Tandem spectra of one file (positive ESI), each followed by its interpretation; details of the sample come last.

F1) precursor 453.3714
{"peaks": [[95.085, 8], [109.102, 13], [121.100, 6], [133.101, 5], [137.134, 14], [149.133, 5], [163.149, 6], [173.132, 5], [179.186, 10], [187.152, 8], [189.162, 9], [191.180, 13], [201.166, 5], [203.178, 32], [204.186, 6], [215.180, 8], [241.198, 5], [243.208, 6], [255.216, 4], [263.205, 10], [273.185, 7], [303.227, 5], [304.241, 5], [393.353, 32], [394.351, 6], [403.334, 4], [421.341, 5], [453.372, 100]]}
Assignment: Ion formula C31H49O2+; adduct and structure open. A better scan would help confirm this. Elutes at 541 s.
Structure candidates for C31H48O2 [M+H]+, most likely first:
  COC(=O)C12CCC(C)(C)CC1C1=CCC3C4(C)CC=CC(C)(C)C4CCC3(C)C1(C)CC2: 0.16
  COC(=O)C12CCC(C)(C)CC1C1=CCC3C4(C)CCC(=C(C)C)C4CCC3(C)C1(C)CC2: 0.07
  none of these: 0.77
Fragment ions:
  95.085 = C7H11+
  109.102 = C8H13+
  133.101 = C10H13+
  149.133 = C11H17+
  163.149 = C12H19+
  173.132 = C13H17+
  189.162 = C14H21+
  191.180 = C14H23+
  203.178 = C15H23+
  215.180 = C16H23+
  273.185 = C18H25O2+ (C13H24 lost)
  393.353 = C29H45+ (C2H4O2 lost)
  403.334 = C30H43+ (CH6O2 lost)
  453.372 = precursor

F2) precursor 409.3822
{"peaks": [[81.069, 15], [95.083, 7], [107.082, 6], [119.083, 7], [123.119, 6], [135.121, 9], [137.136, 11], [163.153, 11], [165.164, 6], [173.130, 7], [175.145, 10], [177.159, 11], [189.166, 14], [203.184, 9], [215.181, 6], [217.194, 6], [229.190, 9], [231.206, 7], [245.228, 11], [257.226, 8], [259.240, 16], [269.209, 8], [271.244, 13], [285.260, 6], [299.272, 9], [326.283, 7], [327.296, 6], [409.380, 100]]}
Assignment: Ion formula probably C30H49+. Elutes at 555 s.

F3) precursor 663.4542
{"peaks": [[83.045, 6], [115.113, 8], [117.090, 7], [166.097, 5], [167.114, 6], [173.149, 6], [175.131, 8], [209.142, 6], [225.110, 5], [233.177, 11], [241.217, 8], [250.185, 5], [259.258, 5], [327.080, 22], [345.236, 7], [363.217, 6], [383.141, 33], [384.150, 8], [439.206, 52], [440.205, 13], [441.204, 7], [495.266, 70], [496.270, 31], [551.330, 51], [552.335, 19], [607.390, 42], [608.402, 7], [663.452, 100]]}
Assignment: Ion formula C42H64O4P+; adduct and structure open. A better scan would help confirm this. Elutes at 547 s.
Structure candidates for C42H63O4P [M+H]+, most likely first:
  Tris(2,4-di-tert-butylphenyl)phosphate, CC(C)(C)c1ccc(OP(=O)(Oc2ccc(C(C)(C)C)cc2C(C)(C)C)Oc2ccc(C(C)(C)C)cc2C(C)(C)C)c(C(C)(C)C)c1: 0.14
  tris(2,6-ditert-butylphenyl) phosphate, CC(C)(C)c1cccc(C(C)(C)C)c1OP(=O)(Oc1c(C(C)(C)C)cccc1C(C)(C)C)Oc1c(C(C)(C)C)cccc1C(C)(C)C: 0.05
  tris(2,5-ditert-butylphenyl) phosphate, CC(C)(C)c1ccc(C(C)(C)C)c(OP(=O)(Oc2cc(C(C)(C)C)ccc2C(C)(C)C)Oc2cc(C(C)(C)C)ccc2C(C)(C)C)c1: 0.03
  none of these: 0.78
Fragment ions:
  383.141 = C22H24O4P+
  495.266 = C30H40O4P+ (C12H24 lost)
  551.330 = C34H48O4P+ (C8H16 lost)
  607.390 = C38H56O4P+ (C4H8 lost)
  663.452 = precursor

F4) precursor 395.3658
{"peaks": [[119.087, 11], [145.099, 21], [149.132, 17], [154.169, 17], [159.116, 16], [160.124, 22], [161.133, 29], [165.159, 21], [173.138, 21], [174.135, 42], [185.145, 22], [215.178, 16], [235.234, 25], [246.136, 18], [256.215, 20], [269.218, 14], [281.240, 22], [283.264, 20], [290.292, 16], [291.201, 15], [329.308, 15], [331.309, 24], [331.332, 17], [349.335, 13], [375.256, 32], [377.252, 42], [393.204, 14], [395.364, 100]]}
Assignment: Ion formula probably C29H47+. A better scan would help confirm this. Some main peaks are unassigned, so the spectrum may be mixed. Elutes at 546 s.

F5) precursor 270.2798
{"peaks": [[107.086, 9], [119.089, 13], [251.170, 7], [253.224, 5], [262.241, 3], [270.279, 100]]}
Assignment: Ion formula C17H36NO+; adduct and structure open. A better scan would help confirm this. Elutes at 550 s.

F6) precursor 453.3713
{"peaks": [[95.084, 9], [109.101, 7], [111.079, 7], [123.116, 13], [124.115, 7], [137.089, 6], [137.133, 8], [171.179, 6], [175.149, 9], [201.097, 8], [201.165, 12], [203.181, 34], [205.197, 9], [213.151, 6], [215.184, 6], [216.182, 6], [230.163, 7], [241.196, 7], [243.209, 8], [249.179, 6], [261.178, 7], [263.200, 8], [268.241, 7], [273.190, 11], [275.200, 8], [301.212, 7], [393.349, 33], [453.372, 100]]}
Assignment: Ion formula probably C31H49O2+. Elutes at 540 s.

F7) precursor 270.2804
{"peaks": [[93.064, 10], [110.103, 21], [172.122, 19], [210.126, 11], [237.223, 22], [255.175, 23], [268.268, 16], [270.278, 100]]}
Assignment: Ion formula probably C17H36NO+. A better scan would help confirm this. Some main peaks are unassigned, so the spectrum may be mixed. Elutes at 553 s.

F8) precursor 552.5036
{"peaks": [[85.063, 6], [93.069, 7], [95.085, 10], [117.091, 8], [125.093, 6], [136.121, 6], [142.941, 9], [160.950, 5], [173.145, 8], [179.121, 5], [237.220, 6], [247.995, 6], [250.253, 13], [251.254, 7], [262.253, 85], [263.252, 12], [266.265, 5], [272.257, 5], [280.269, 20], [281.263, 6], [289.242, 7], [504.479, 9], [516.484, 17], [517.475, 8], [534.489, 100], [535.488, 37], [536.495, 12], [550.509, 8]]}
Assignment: Mass differences fit 2 H2O to 516.484. By mass alone: 95.085 C7H11+. No formula scored well. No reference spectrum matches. Elutes at 551 s.

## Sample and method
Sample origin: Homo sapiens
Mass spectrometer: maXis
Preparation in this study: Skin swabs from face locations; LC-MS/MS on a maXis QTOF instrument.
Treatment: Colgate facial cleanser
Material: facial skin swab
Time: day 14, 24 hours after use
Data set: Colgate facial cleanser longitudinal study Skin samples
